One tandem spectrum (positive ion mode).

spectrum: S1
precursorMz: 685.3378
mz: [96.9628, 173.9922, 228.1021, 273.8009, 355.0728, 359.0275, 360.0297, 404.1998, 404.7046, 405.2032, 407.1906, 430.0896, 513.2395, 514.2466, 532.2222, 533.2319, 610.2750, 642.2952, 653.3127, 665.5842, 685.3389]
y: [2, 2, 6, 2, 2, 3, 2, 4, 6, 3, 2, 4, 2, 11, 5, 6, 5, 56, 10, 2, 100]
Best ion formula, uncertain: C42H45N4O5+. Estimated probability 0.80. tR 6.7 min.
Peak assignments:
- 685.3389 = C42H45N4O5+ (precursor)
- 653.3127 = C41H41N4O4+
- 642.2952 = C40H40N3O5+
- 533.2319 = C35H33O5+
- 532.2222 = C33H30N3O4+
- 514.2466 = C31H34N2O5+•
- 228.1021 = C14H14NO2+

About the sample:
Organism or sample type: Catharanthus roseus
Instrument: Orbitrap Fusion
Sample: material: stem; setting: botanical garden, adult live plants
Dataset: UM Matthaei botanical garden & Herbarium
Keywords: Plant peptides
